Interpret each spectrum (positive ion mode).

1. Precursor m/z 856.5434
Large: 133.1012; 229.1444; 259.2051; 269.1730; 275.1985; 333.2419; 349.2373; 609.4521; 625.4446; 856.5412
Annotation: No formula scored well. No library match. It comes off at 9.5 min.

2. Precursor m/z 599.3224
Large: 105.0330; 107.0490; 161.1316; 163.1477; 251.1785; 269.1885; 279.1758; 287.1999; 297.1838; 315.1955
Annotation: By mass alone: 163.1477 C12H19+, 107.0490 C7H7O+. No formula scored well. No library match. It comes off at 9.5 min.

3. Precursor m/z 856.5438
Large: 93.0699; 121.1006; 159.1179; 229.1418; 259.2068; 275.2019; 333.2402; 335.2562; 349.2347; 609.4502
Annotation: By mass alone: 93.0699 C7H9+. No formula scored well. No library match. It comes off at 9.7 min.

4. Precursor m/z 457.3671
Large: 191.1785 [C14H23+]; 439.3553 [C30H47O2+ loss of H2O]; 457.3652 [C30H49O3+ precursor]
Small: 135.1159 [C10H15+]; 149.1307 [C11H17+]; 189.1614; 249.1815; 353.2820 [C25H37O+]; 421.3457 [C30H45O+ loss of 2 H2O]; 440.3562
Annotation: C30H49O3+; most likely C30H48O3 as [M+H]+. No structure assigned. Confidence 0.84. It comes off at 9.7 min.

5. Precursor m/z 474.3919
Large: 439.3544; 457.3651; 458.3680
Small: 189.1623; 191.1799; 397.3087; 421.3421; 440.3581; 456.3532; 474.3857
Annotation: Ranked ion formulas (unconfirmed): C30H52NO3+ (47% of fragment height). Assuming C30H52NO3+: fragment formulas: 457.3651 C30H49O3+, 439.3544 C30H47O2+, 421.3421 C30H45O+, 397.3087 C27H41O2+, 189.1623 C14H21+. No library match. It comes off at 9.7 min.

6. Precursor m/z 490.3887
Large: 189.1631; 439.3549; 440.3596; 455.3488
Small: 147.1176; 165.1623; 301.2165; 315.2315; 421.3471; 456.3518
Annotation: C30H52NO4+; most likely C30H48O4 as [M+NH4]+. No structure assigned. It comes off at 9.7 min.

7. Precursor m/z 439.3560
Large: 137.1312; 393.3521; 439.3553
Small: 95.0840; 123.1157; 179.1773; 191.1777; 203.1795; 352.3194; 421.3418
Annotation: Ion formula C30H47O2+; adduct and structure open. This scan alone may not settle the call. It comes off at 9.8 min.

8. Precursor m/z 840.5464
Large: 229.1447 [C15H19NO+•]; 261.2222; 335.2577 [C24H33N+•]; 489.3478; 609.4470
Small: 273.1832 [C18H25O2+]; 336.2572; 347.2208 [C21H31O4+]; 567.3962; 625.4478 [C32H65O11+]
Annotation: Ion formula probably C45H78NO13+. Confidence 0.56. It comes off at 9.9 min.

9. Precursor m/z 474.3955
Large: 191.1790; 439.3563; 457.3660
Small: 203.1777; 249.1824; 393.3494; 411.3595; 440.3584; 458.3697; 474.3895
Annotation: C30H52NO3+; most likely C30H48O3 as [M+NH4]+. No structure assigned. It comes off at 9.9 min.

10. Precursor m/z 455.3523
Large: 437.3398 [C30H45O2+ loss of H2O]; 455.3500 [C30H47O3+ precursor]
Small: 159.1150 [C12H15+]; 161.1325; 201.1619 [C15H21+]; 205.1570 [C14H21O+]; 255.2094 [C19H27+]; 419.3292 [C30H43O+ loss of 2 H2O]; 438.3414; 439.3522
Annotation: C30H47O3+; most likely C30H46O3 as [M+H]+. No structure assigned. Confidence 0.79. It comes off at 10.0 min.

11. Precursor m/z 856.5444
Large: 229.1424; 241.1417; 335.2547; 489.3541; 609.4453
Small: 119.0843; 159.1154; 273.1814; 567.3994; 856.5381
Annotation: By mass alone: 159.1154 C12H15+, 119.0843 C9H11+. No formula scored well. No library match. It comes off at 10.0 min.

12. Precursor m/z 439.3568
Large: 439.3538 [C30H47O2+ precursor]
Small: 137.1318 [C10H17+]; 161.1313; 179.1417 [C12H19O+]; 191.1780 [C14H23+]; 207.1381; 215.1768; 285.2227; 383.2903 [C26H39O2+ loss of C4H8]; 421.3444 [C30H45O+ loss of H2O]
Annotation: Ion formula C30H47O2+; adduct and structure open. Confidence 1.00. It comes off at 10.0 min.

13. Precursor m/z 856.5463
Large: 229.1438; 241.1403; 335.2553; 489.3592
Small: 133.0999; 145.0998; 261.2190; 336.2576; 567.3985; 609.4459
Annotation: By mass alone: 145.0998 C11H13+, 133.0999 C10H13+. No formula scored well. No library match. It comes off at 10.0 min.

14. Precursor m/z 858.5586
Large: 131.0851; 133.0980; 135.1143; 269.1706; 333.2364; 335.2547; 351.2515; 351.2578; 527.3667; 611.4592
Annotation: By mass alone: 131.0851 C10H11+. No formula scored well. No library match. It comes off at 10.1 min.

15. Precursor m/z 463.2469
Large: 105.0322 [C7H5O+]; 211.1462 [C16H19+]; 213.1248; 225.1261 [C16H17O+]; 253.1931 [C19H25+]; 281.1861 [C18H26NaO+]
Small: 211.1100 [C15H15O+]; 282.1917; 375.2263 [C24H32NaO2+ loss of C3H4O3]; 463.2430 [C27H36NaO5+ precursor]
Annotation: Ion formula probably C27H36NaO5+. This ion alone may not settle the call. Confidence 0.71. It comes off at 10.2 min.

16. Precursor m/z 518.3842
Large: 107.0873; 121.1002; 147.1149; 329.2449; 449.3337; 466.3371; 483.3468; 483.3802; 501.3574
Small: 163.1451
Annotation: Ion formula probably C31H52NO5+. Much of the strong signal is not assigned to this ion. It comes off at 10.3 min.

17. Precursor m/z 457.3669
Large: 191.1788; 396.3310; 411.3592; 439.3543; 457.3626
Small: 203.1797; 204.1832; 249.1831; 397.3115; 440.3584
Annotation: Ion formula C30H49O3+; adduct and structure open. It comes off at 10.3 min.

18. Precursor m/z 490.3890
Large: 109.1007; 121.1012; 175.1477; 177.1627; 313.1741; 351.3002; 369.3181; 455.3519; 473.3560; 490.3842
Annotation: Ion formula probably C30H52NO4+. It comes off at 10.3 min.

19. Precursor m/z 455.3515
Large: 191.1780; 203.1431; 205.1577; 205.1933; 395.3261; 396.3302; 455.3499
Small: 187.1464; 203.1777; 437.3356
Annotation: C30H47O3+; most likely C30H46O3 as [M+H]+. No structure assigned. It comes off at 10.3 min.

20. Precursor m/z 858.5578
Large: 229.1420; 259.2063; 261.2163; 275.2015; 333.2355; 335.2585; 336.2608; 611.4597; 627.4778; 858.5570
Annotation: No formula scored well. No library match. It comes off at 10.3 min.

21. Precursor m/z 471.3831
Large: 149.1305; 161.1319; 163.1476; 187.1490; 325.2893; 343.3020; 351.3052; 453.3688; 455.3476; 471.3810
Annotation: Ion formula C31H51O3+; adduct and structure open. This scan alone may not settle the call. It comes off at 10.4 min.

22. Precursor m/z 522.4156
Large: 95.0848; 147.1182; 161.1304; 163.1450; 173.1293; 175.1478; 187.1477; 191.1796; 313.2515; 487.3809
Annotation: Ion formula C31H56NO5+; adduct and structure open. This scan alone may not settle the call. It comes off at 10.5 min.

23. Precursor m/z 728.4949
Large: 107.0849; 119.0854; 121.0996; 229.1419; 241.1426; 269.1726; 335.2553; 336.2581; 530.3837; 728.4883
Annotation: By mass alone: 119.0854 C9H11+, 107.0849 C8H11+. No formula scored well. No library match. It comes off at 10.5 min.

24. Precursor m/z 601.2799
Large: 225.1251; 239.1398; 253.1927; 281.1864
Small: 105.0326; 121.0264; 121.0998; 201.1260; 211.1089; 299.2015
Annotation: Ion formula probably C36H41O8+. This spectrum alone may not be enough to confirm it. Much of the strong signal is not assigned to this ion. It comes off at 10.6 min.

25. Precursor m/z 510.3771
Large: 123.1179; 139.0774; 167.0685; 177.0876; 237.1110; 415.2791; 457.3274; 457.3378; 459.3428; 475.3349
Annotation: No formula scored well. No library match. It comes off at 10.7 min.

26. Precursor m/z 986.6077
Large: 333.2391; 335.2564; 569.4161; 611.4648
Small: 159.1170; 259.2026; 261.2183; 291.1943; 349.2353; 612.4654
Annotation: No formula scored well. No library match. It comes off at 10.7 min.

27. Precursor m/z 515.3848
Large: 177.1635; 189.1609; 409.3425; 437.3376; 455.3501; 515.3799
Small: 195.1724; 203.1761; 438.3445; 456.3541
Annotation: Ranked ion formulas (unconfirmed): C31H51N2O4+ (72% of fragment height). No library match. It comes off at 10.8 min.

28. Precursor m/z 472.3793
Large: 177.1633 [C13H21+]; 189.1632 [C14H21+]; 195.1740 [C13H23O+]; 203.1781 [C15H23+]; 409.3458; 437.3406; 438.3431; 455.3508 [C30H47O3+ loss of NH3]; 456.3545
Small: 327.2287 [C22H31O2+]
Annotation: C30H50NO3+; most likely C30H46O3 as [M+NH4]+. No structure assigned. Confidence 0.98. It comes off at 10.8 min.

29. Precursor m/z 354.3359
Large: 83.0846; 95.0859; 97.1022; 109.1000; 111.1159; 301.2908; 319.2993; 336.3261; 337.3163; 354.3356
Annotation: Ion formula C22H44NO2+; adduct and structure open. It comes off at 10.9 min.

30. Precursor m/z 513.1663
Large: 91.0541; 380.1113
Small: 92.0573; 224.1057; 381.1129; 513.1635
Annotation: By mass alone: 91.0541 C7H7+. Possible markers: 91.0541 (benzyl or tropylium). Ranked ion formulas (unconfirmed): C17H29N4O14+ (89% of fragment height). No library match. It comes off at 11.0 min.

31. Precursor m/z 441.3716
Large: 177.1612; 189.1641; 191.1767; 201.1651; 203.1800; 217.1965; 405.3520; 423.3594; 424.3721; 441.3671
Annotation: Losses from the precursor: H2O to 423.3594. No formula scored well. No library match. It comes off at 11.0 min.

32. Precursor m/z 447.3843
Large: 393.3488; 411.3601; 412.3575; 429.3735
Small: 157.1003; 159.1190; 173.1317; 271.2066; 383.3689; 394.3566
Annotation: Losses from the precursor: 2 H2O to 411.3601. Ranked ion formulas (unconfirmed): C29H51O3+ (48% of fragment height). The first would be C29H50O3 as [M+H]+. Assuming C29H51O3+: fragment formulas: 411.3601 C29H47O+, 393.3488 C29H45+, 173.1317 C13H17+, 157.1003 C12H13+. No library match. It comes off at 11.0 min.

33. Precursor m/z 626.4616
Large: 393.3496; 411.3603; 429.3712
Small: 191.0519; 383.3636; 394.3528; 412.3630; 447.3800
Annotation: C35H64NO8+; most likely C35H60O8 as [M+NH4]+. No structure assigned. Much of the strong signal is not assigned to this ion. It comes off at 11.1 min.

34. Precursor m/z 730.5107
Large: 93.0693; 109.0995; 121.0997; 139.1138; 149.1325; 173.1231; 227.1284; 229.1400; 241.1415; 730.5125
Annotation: By mass alone: 93.0693 C7H9+. No formula scored well. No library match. It comes off at 11.1 min.

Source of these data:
Sample origin: Euphorbia acanthothamnos
MS platform: maXis
Material: whole plant, pooled specimens
Method: LC-MS/MS reverse phase C18, ESI positive, qTOF maXis II
Extract: ethyl acetate then acetonitrile
Setting: botanical garden greenhouse
Dataset: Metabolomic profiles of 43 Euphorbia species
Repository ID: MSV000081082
